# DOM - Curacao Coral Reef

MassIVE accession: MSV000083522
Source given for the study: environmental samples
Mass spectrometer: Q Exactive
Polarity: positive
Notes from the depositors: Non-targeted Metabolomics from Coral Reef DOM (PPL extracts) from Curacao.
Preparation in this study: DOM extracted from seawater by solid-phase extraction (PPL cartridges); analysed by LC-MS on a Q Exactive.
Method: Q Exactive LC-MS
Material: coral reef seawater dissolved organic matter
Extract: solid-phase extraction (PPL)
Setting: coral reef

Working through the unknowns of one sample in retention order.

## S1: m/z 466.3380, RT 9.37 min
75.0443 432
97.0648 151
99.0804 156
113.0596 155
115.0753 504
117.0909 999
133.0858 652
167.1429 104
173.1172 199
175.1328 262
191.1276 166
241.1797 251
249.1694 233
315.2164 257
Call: C23H48NO8+; most likely C23H44O8 as [M+NH4]+. No structure assigned. (p = 0.80).
Peaks: 249.1694 = C12H25O5+; 241.1797 = C14H25O3+; 191.1276 = C9H19O4+; 175.1328 = C9H19O3+; 173.1172 = C9H17O3+; 167.1429 = C11H19O+; 133.0858 = C6H13O3+; 117.0909 = C6H13O2+; 115.0753 = C6H11O2+; 113.0596 = C6H9O2+; 99.0804 = C6H11O+; 97.0648 = C6H9O+; 75.0443 = C3H7O2+

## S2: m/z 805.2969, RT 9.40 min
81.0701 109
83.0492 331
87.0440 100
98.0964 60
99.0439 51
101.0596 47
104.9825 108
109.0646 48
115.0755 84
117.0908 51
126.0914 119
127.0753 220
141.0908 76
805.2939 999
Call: By mass alone: 141.0908 C8H13O2+, 127.0753 C7H11O2+, 126.0914 C7H12NO+, 117.0908 C6H13O2+, 115.0755 C6H11O2+, 109.0646 C7H9O+, 101.0596 C5H9O2+, 99.0439 C5H7O2+, 98.0964 C6H12N+, 87.0440 C4H7O2+, 83.0492 C5H7O+, 81.0701 C6H9+.

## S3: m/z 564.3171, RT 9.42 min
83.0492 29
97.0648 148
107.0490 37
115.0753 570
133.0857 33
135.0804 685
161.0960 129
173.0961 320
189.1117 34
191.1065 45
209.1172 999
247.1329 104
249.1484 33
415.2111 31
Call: Candidate ion formulas, none certain: C30H46NO9+ 0.86. Assuming C30H46NO9+: fragment formulas: 247.1329 C15H19O3+, 209.1172 C12H17O3+, 191.1065 C12H15O2+, 173.0961 C12H13O+, 161.0960 C11H13O+, 135.0804 C9H11O+, 115.0753 C6H11O2+, 97.0648 C6H9O+.

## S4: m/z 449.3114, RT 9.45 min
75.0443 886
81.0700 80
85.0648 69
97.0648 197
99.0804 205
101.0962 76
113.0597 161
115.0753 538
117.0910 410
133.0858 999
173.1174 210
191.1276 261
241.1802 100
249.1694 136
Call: Tentative composition C23H45O8+. Another ion of the same compound would help confirm this. (p = 0.77).
Peaks: 249.1694 = C12H25O5+; 241.1802 = C14H25O3+; 191.1276 = C9H19O4+; 173.1174 = C9H17O3+; 133.0858 = C6H13O3+; 117.0910 = C6H13O2+; 115.0753 = C6H11O2+; 113.0597 = C6H9O2+; 101.0962 = C6H13O+; 99.0804 = C6H11O+; 97.0648 = C6H9O+; 85.0648 = C5H9O+; 81.0700 = C6H9+; 75.0443 = C3H7O2+

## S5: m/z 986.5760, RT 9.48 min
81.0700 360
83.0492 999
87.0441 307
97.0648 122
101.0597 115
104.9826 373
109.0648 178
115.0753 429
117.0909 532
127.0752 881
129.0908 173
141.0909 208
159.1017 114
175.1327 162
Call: By mass alone: 159.1017 C8H15O3+, 141.0909 C8H13O2+, 129.0908 C7H13O2+, 127.0752 C7H11O2+, 117.0909 C6H13O2+, 115.0753 C6H11O2+, 109.0648 C7H9O+, 101.0597 C5H9O2+, 97.0648 C6H9O+, 87.0441 C4H7O2+, 83.0492 C5H7O+, 81.0700 C6H9+.

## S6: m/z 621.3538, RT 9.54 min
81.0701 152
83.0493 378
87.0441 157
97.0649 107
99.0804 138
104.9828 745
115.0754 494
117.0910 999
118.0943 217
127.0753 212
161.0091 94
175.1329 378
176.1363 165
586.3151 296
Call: Losses from the precursor: H2O + NH3 to 586.3151. By mass alone: 127.0753 C7H11O2+, 117.0910 C6H13O2+, 115.0754 C6H11O2+, 99.0804 C6H11O+, 97.0649 C6H9O+, 87.0441 C4H7O2+, 83.0493 C5H7O+, 81.0701 C6H9+.

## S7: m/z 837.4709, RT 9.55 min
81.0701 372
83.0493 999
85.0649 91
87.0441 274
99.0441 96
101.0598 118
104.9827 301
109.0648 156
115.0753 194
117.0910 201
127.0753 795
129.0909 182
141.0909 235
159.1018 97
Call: By mass alone: 159.1018 C8H15O3+, 141.0909 C8H13O2+, 129.0909 C7H13O2+, 127.0753 C7H11O2+, 117.0910 C6H13O2+, 115.0753 C6H11O2+, 109.0648 C7H9O+, 101.0598 C5H9O2+, 99.0441 C5H7O2+, 87.0441 C4H7O2+, 85.0649 C5H9O+, 83.0493 C5H7O+, 81.0701 C6H9+.

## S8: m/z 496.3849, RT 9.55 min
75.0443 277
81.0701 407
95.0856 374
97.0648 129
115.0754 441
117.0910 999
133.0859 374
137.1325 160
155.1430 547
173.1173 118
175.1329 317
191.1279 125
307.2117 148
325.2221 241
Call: Tentative composition C25H54NO8+. The call may need more than this one scan. (p = 0.63).
Peaks: 325.2221 = C15H33O7+; 307.2117 = C15H31O6+; 191.1279 = C9H19O4+; 175.1329 = C9H19O3+; 173.1173 = C9H17O3+; 155.1430 = C10H19O+; 137.1325 = C10H17+; 133.0859 = C6H13O3+; 117.0910 = C6H13O2+; 115.0754 = C6H11O2+; 97.0648 = C6H9O+; 95.0856 = C7H11+; 81.0701 = C6H9+; 75.0443 = C3H7O2+
